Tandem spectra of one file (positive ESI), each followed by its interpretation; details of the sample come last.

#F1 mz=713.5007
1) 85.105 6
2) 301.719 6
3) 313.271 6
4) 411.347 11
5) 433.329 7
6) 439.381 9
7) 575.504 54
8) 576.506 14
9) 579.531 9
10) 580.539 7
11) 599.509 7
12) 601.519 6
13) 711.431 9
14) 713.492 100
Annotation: Formula candidates: C40H75O6P2+ (79% of fragment height). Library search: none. Eluted at 10.4 min.

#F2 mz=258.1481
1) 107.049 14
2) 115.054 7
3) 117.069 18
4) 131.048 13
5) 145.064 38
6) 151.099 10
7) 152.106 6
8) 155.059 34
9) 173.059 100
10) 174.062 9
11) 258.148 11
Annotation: [M+H]+ of C16H19NO2; best candidate, uncertain: Coumaperine, O=C(C=CC=Cc1ccc(O)cc1)N1CCCCC1. Eluted at 5.4 min.
Ranked candidates for C16H19NO2 [M+H]+: Coumaperine, O=C(C=CC=Cc1ccc(O)cc1)N1CCCCC1 (0.51) | 5-(3-hydroxyphenyl)-1-piperidin-1-ylpenta-2,4-dien-1-one, O=C(C=CC=Cc1cccc(O)c1)N1CCCCC1 (0.05) | other (0.44)

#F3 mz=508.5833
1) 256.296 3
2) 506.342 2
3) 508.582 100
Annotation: Ion formula probably C35H74N+. A better scan would help confirm this. Eluted at 10.6 min.

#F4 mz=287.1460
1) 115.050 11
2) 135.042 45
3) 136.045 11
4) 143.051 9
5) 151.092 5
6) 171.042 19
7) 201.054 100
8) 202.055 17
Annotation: Ion formula probably C17H20NO3+. What was isolated is the M+1 isotope of that ion. Eluted at 8.8 min.

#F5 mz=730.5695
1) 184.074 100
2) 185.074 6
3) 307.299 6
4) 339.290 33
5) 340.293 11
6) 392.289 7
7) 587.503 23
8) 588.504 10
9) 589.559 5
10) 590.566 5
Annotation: Composition C41H81NO7P+; not identified further. A better scan would help confirm this. Eluted at 8.8 min.

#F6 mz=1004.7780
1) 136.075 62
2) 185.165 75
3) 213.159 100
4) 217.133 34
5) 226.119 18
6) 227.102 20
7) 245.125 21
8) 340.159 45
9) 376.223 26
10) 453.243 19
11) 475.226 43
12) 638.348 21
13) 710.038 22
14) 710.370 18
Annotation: Small ions: 136.075 C8H10NO+. Often a marker: 136.075 (tyrosine immonium); isomers are possible. Formula: undetermined. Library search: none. Eluted at 5.3 min.

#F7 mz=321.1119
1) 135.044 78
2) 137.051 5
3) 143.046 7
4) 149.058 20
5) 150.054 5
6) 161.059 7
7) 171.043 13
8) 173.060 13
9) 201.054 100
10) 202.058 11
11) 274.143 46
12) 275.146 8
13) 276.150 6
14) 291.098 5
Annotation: Composition C20H17O4+; not identified further. A better scan would help confirm this. Eluted at 5.9 min.

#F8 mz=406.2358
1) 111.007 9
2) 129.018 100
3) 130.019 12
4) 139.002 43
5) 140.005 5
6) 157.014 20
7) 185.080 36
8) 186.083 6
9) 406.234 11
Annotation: Likely guineensine, CC(C)CNC(=O)C=CC=CCCCCCCC=Cc1ccc2c(c1)OCO2 or a close isomer (C24H33NO3, [M+Na]+). Class: Benzodioxoles. Another ion of the same compound would help confirm this. Eluted at 8.0 min.

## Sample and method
Source given for the study: food metagenome
Mass spectrometer: maXis
Study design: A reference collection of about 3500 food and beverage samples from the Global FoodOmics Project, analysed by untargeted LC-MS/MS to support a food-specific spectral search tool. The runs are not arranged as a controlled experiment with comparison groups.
Material: food and beverage
Method: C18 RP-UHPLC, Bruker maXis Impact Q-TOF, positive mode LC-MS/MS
Extract: ethanol
Dataset: Global Foodomics dataset 3500
Keywords: food
